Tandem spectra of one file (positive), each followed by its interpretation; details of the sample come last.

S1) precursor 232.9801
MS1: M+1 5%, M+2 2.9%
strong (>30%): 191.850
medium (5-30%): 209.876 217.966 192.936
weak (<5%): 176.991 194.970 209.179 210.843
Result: Likely inorganic or metal-containing ion. This scan alone may not settle the call. RT = 13.0 min CE 35.

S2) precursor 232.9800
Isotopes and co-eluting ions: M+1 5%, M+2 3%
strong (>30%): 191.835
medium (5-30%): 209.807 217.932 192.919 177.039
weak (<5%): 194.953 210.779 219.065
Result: Likely inorganic or metal-containing ion. RT = 13.0 min CE 35.

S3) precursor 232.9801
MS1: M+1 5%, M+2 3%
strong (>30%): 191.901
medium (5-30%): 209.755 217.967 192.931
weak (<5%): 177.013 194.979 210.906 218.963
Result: Likely inorganic or metal-containing ion. This scan alone may not settle the call. RT = 13.1 min CE 35.

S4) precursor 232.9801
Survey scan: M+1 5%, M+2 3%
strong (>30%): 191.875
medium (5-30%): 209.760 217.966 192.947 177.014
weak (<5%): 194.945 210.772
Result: Likely inorganic or metal-containing ion. RT = 13.1 min CE 35.

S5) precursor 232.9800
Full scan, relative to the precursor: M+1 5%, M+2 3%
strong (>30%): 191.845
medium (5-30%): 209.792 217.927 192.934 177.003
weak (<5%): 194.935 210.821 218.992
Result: Likely inorganic or metal-containing ion. RT = 13.2 min CE 35.

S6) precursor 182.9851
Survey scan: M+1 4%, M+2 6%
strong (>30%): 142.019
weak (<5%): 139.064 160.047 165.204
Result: Likely inorganic or metal-containing ion. This scan alone may not settle the call. RT = 13.2 min CE 35.

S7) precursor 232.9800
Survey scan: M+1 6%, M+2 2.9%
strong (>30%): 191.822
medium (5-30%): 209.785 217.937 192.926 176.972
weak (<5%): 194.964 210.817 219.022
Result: Likely inorganic or metal-containing ion. RT = 13.2 min CE 35.

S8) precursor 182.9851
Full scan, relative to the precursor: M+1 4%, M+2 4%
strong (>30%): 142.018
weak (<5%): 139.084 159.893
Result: Likely inorganic or metal-containing ion. This scan alone may not settle the call. RT = 13.2 min CE 35.

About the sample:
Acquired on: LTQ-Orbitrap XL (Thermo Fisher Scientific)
This injection: blank or medium control
Project: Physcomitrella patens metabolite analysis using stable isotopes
